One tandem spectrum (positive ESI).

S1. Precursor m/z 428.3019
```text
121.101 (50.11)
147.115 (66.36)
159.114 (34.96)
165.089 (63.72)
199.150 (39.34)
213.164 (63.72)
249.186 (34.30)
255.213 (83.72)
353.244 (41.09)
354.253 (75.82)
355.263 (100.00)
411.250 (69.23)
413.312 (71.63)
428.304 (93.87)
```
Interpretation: Ion formula C23H42NO6+; adduct and structure open. This scan alone may not settle the call. Some main peaks are unassigned, so the spectrum may be mixed. Eluted at 5.0 min.

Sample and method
Organism: Mus musculus
MS platform: impact
Study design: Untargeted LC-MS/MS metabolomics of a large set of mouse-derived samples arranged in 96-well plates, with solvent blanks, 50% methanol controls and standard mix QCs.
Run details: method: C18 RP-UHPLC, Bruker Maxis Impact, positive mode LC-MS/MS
